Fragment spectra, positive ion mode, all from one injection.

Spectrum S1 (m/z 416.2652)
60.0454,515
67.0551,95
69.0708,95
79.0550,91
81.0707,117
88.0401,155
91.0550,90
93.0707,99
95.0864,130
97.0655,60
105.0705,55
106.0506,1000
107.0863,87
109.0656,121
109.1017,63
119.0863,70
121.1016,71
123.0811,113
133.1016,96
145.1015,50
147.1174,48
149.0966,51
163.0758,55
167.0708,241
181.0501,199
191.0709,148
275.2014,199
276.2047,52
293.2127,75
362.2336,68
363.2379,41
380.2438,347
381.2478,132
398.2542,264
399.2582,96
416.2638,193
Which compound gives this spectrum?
Ion C21H38NO7+, likely [M+H]+ of C21H37NO7; structure open. Retention 860 s.
Peak formulas, by exact mass: 416.2638 = C21H38NO7+ (precursor); 362.2336 = C21H32NO4+ loss of 3 H2O; 293.2127 = C18H29O3+ loss of C3H9NO4; 275.2014 = C18H27O2+ loss of C3H11NO5; 191.0709 = C11H11O3+; 181.0501 = C9H9O4+; 167.0708 = C9H11O3+; 163.0758 = C10H11O2+; 149.0966 = C10H13O+; 147.1174 = C11H15+; 145.1015 = C11H13+; 133.1016 = C10H13+; 123.0811 = C8H11O+; 121.1016 = C9H13+; 119.0863 = C9H11+; 109.1017 = C8H13+; 109.0656 = C7H9O+; 107.0863 = C8H11+; 106.0506 = C3H8NO3+; 105.0705 = C8H9+; 97.0655 = C6H9O+; 95.0864 = C7H11+; 93.0707 = C7H9+; 91.0550 = C7H7+; 88.0401 = C3H6NO2+; 81.0707 = C6H9+; 79.0550 = C6H7+; 69.0708 = C5H9+; 67.0551 = C5H7+; 60.0454 = C2H6NO+

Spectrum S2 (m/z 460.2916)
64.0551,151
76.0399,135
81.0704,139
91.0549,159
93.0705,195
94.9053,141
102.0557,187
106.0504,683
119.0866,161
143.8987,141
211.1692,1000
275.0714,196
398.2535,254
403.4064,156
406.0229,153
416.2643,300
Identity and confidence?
Small ions: 119.0866 C9H11+, 106.0504 C3H8NO3+, 102.0557 C4H8NO2+, 93.0705 C7H9+, 91.0549 C7H7+, 81.0704 C6H9+, 76.0399 C2H6NO2+. Often a marker: 91.0549 (benzyl or tropylium); isomers are possible. Retention 855 s.

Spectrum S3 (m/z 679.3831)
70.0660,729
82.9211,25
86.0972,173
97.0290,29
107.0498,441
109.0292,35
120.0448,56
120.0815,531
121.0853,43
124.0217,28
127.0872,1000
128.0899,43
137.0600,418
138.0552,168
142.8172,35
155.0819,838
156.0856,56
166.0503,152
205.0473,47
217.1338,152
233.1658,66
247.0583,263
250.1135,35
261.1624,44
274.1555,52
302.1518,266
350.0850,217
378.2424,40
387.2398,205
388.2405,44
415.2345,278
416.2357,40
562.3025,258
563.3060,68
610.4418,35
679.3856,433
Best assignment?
Small ions: 155.0819 C7H11N2O2+, 127.0872 C6H11N2O+, 120.0815 C8H10N+, 107.0498 C7H7O+, 86.0972 C5H12N+, 70.0660 C4H8N+. Often a marker: 120.0815 (phenylalanine immonium), 86.0972 (leucine or isoleucine immonium), 70.0660 (proline immonium); isomers are possible. Retention 858 s.

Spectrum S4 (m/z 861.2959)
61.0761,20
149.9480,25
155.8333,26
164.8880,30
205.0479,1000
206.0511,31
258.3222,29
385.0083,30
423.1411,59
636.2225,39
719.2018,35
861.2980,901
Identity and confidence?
Ion formula probably C43H50NaO17+. Retention 860 s.
Peak formulas, by exact mass: 861.2980 = C43H50NaO17+ (precursor); 423.1411 = C31H19O2+; 205.0479 = C9H10NaO4+
Structure candidates for C43H50O17 [M+Na]+, most likely first: COc1cc(C(O)C(CO)Oc2c(OC)cc(C(O)C(CO)Oc3c(OC)cc(C4Oc5c(OC)cc(C=CC=O)cc5C4CO)cc3OC)cc2OC)cc(OC)c1O (in silico) (0.13); not listed (0.87)

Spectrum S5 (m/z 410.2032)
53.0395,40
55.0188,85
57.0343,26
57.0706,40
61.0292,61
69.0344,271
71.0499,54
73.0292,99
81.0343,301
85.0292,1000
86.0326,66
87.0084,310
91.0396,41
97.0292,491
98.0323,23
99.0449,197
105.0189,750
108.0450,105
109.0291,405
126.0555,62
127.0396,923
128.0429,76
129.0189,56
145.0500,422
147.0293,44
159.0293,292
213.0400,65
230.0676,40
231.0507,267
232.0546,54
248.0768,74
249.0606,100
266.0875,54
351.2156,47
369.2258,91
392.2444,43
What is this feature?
Ion C17H32NO10+, likely [M+NH4]+ of C17H28O10; structure open. Retention 856 s.
Peak formulas, by exact mass: 213.0400 = C9H9O6+ loss of C8H23NO4; 159.0293 = C6H7O5+; 147.0293 = C5H7O5+; 145.0500 = C6H9O4+; 129.0189 = C5H5O4+; 127.0396 = C6H7O3+; 109.0291 = C6H5O2+; 105.0189 = C3H5O4+; 99.0449 = C5H7O2+; 97.0292 = C5H5O2+; 91.0396 = C3H7O3+; 87.0084 = C3H3O3+; 85.0292 = C4H5O2+; 81.0343 = C5H5O+; 73.0292 = C3H5O2+; 71.0499 = C4H7O+; 69.0344 = C4H5O+; 61.0292 = C2H5O2+; 55.0188 = C3H3O+; 53.0395 = C4H5+
Structure candidates for C17H28O10 [M+NH4]+, most likely first: CCCCCCCC(=O)OC1OC(COC(=O)CC(=O)O)C(O)C(O)C1O (in silico) (0.19); not listed (0.81)

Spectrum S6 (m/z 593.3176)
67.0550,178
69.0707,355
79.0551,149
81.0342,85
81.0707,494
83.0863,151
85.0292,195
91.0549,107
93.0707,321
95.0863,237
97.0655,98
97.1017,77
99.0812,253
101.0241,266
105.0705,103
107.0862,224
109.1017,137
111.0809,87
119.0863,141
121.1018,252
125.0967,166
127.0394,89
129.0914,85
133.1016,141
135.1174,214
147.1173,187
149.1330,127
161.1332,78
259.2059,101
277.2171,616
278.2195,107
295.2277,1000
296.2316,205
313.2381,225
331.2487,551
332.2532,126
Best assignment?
Ion formula probably C28H49O13+. Retention 857 s.
Peak formulas, by exact mass: 331.2487 = C18H35O5+; 313.2381 = C18H33O4+; 295.2277 = C18H31O3+; 277.2171 = C18H29O2+; 161.1332 = C12H17+; 149.1330 = C11H17+; 147.1173 = C11H15+; 135.1174 = C10H15+; 133.1016 = C10H13+; 129.0914 = C7H13O2+; 127.0394 = C6H7O3+; 125.0967 = C8H13O+; 121.1018 = C9H13+; 119.0863 = C9H11+; 111.0809 = C7H11O+; 109.1017 = C8H13+; 107.0862 = C8H11+; 105.0705 = C8H9+; 101.0241 = C4H5O3+; 99.0812 = C6H11O+; 97.1017 = C7H13+; 97.0655 = C6H9O+; 95.0863 = C7H11+; 93.0707 = C7H9+; 91.0549 = C7H7+; 85.0292 = C4H5O2+; 83.0863 = C6H11+; 81.0707 = C6H9+; 81.0342 = C5H5O+; 79.0551 = C6H7+; 69.0707 = C5H9+; 67.0550 = C5H7+

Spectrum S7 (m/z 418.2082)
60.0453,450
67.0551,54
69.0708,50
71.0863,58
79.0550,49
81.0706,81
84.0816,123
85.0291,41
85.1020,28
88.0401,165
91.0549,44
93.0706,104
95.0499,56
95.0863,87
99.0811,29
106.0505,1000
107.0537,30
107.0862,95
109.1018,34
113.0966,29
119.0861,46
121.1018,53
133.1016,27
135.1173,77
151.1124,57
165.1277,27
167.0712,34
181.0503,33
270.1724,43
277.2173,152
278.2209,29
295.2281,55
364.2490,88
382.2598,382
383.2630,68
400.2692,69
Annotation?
Ion C19H32NO9+, likely [M+H]+ of C19H31NO9; structure open. Retention 859 s.
Peak formulas, by exact mass: 277.2173 = C18H29O2+ loss of CH3NO7; 270.1724 = C14H24NO4+ loss of C5H8O5; 151.1124 = C10H15O+; 135.1173 = C10H15+; 121.1018 = C9H13+; 119.0861 = C9H11+; 107.0862 = C8H11+; 106.0505 = C3H8NO3+; 95.0863 = C7H11+; 95.0499 = C6H7O+; 93.0706 = C7H9+; 91.0549 = C7H7+; 88.0401 = C3H6NO2+; 85.0291 = C4H5O2+; 84.0816 = C5H10N+; 81.0706 = C6H9+; 79.0550 = C6H7+; 71.0863 = C5H11+; 69.0708 = C5H9+; 67.0551 = C5H7+; 60.0453 = C2H6NO+

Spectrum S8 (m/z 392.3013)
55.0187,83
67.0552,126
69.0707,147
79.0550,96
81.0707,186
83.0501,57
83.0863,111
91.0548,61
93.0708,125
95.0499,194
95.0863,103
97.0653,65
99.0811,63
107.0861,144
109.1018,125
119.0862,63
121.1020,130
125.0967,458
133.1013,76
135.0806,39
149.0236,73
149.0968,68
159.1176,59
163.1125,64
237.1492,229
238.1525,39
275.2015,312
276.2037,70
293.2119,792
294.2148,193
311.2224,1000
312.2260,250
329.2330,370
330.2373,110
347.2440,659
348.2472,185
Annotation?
Ion formula probably C20H42NO6+. Retention 856 s.
Peak formulas, by exact mass: 347.2440 = C18H35O6+ loss of C2H7N; 311.2224 = C18H31O4+ loss of C2H11NO2; 293.2119 = C18H29O3+ loss of C2H13NO3; 275.2015 = C18H27O2+ loss of C2H15NO4; 163.1125 = C11H15O+; 159.1176 = C12H15+; 149.0968 = C10H13O+; 133.1013 = C10H13+; 125.0967 = C8H13O+; 121.1020 = C9H13+; 119.0862 = C9H11+; 109.1018 = C8H13+; 107.0861 = C8H11+; 99.0811 = C6H11O+; 97.0653 = C6H9O+; 95.0863 = C7H11+; 95.0499 = C6H7O+; 93.0708 = C7H9+; 91.0548 = C7H7+; 83.0863 = C6H11+; 83.0501 = C5H7O+; 81.0707 = C6H9+; 79.0550 = C6H7+; 69.0707 = C5H9+; 67.0552 = C5H7+; 55.0187 = C3H3O+

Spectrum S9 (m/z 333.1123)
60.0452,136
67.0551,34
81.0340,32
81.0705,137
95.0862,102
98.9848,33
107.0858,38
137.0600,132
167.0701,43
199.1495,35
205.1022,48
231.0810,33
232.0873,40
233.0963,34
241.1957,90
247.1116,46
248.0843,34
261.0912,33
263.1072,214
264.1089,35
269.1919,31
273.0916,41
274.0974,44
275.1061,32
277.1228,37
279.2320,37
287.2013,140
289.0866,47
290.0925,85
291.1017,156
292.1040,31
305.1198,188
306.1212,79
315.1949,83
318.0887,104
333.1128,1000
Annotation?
Reads as metal adduct ion. Retention 854 s.

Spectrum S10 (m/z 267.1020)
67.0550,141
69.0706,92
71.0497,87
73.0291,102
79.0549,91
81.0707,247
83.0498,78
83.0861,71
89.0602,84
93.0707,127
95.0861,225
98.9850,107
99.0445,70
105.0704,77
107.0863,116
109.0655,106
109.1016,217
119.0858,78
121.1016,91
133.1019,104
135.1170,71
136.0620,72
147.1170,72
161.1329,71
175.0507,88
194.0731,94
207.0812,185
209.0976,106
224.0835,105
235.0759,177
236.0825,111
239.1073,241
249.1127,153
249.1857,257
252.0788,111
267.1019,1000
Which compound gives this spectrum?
The ion is C17H15O3+. Retention 854 s.
Peak formulas, by exact mass: 267.1019 = C17H15O3+ (precursor); 252.0788 = C16H12O3+•; 239.1073 = C16H15O2+ loss of CO; 235.0759 = C16H11O2+ loss of CH4O; 224.0835 = C15H12O2+•; 209.0976 = C15H13O+ loss of C2H2O2; 207.0812 = C15H11O+ loss of C2H4O2; 194.0731 = C14H10O+•; 119.0858 = C9H11+ loss of C8H4O3; 109.0655 = C7H9O+ loss of C10H6O2; 105.0704 = C8H9+ loss of C9H6O3; 99.0445 = C5H7O2+ loss of C12H8O; 93.0707 = C7H9+ loss of C10H6O3; 83.0498 = C5H7O+ loss of C12H8O2; 81.0707 = C6H9+ loss of C11H6O3; 79.0549 = C6H7+ loss of C11H8O3; 73.0291 = C3H5O2+ loss of C14H10O; 71.0497 = C4H7O+ loss of C13H8O2; 69.0706 = C5H9+ loss of C12H6O3; 67.0550 = C5H7+

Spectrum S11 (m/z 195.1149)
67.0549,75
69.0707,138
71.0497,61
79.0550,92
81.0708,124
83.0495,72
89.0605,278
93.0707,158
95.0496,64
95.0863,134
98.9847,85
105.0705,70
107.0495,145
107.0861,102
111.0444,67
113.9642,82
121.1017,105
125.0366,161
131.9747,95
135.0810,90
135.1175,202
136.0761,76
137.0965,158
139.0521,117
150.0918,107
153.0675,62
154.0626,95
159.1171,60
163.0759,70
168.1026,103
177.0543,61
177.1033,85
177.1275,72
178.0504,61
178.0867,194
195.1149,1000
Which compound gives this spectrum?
Ion formula probably C8H20O3P+. The call may need more than this one scan. Retention 860 s.

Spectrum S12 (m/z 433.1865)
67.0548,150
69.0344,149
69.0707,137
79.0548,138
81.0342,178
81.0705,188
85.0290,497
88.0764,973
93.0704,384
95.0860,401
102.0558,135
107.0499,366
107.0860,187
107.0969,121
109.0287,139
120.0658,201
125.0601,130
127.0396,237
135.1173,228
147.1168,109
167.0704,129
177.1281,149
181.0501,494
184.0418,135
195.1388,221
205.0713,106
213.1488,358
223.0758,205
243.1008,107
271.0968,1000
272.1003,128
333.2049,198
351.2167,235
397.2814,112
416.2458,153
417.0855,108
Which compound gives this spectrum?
Ion C23H29O8+, likely [M+H]+ of C23H28O8; structure open. Retention 858 s.
Peak formulas, by exact mass: 223.0758 = C15H11O2+; 213.1488 = C12H21O3+; 205.0713 = C8H13O6+; 195.1388 = C12H19O2+; 181.0501 = C9H9O4+; 177.1281 = C12H17O+; 167.0704 = C9H11O3+; 147.1168 = C11H15+; 135.1173 = C10H15+; 127.0396 = C6H7O3+; 125.0601 = C7H9O2+; 109.0287 = C6H5O2+; 107.0860 = C8H11+; 107.0499 = C7H7O+; 95.0860 = C7H11+; 93.0704 = C7H9+; 85.0290 = C4H5O2+; 81.0705 = C6H9+; 81.0342 = C5H5O+; 79.0548 = C6H7+; 69.0707 = C5H9+; 69.0344 = C4H5O+; 67.0548 = C5H7+

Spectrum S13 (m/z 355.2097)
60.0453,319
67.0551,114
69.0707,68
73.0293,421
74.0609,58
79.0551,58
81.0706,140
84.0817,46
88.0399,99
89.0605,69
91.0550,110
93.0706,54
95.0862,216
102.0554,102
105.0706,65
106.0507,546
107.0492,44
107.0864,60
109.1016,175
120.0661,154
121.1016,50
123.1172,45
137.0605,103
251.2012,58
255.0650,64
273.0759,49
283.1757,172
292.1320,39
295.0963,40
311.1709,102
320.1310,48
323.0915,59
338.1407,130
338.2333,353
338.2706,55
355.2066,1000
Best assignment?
Small ions: 137.0605 C8H9O2+, 123.1172 C9H15+, 121.1016 C9H13+, 120.0661 C4H10NO3+, 109.1016 C8H13+, 107.0864 C8H11+, 106.0507 C3H8NO3+, 105.0706 C8H9+, 102.0554 C4H8NO2+, 95.0862 C7H11+, 93.0706 C7H9+, 91.0550 C7H7+, 89.0605 C4H9O2+, 88.0399 C3H6NO2+, 84.0817 C5H10N+, 81.0706 C6H9+, 79.0551 C6H7+, 74.0609 C3H8NO+, 69.0707 C5H9+, 67.0551 C5H7+. Often a marker: 91.0550 (benzyl or tropylium); isomers are possible. Retention 860 s.

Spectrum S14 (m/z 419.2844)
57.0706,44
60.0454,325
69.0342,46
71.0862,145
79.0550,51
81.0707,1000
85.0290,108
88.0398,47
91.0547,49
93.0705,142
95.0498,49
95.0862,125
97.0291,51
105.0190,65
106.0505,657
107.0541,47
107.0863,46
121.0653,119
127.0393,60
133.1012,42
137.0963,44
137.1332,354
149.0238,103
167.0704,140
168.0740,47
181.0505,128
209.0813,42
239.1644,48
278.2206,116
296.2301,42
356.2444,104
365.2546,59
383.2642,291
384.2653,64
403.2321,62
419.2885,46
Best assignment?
Ion C21H40NO7+, likely [M+H]+ of C21H39NO7; structure open. The selected precursor is its M+1 isotope peak. Retention 861 s.

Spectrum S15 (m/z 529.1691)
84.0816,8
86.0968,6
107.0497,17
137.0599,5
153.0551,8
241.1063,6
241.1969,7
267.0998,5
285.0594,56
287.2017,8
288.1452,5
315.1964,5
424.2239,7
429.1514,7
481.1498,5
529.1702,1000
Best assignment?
Small ions: 153.0551 C8H9O3+, 107.0497 C7H7O+, 86.0968 C5H12N+, 84.0816 C5H10N+. Retention 856 s.

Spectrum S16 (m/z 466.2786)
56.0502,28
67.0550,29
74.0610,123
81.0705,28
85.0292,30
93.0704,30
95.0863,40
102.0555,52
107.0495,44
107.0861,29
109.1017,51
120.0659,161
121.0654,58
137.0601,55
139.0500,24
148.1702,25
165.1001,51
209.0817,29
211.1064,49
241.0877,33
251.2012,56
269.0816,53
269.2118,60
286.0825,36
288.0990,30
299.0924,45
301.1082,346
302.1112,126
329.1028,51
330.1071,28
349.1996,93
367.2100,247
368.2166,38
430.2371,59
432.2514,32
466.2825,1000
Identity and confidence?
Small ions: 121.0654 C8H9O+, 120.0659 C4H10NO3+, 109.1017 C8H13+, 107.0861 C8H11+, 107.0495 C7H7O+, 102.0555 C4H8NO2+, 95.0863 C7H11+, 93.0704 C7H9+, 85.0292 C4H5O2+, 81.0705 C6H9+, 67.0550 C5H7+, 56.0502 C3H6N+. Retention 857 s.

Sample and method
Sample origin: Cyrtopodium glutiniferum
Mass spectrometer: Q Exactive Plus
Preparation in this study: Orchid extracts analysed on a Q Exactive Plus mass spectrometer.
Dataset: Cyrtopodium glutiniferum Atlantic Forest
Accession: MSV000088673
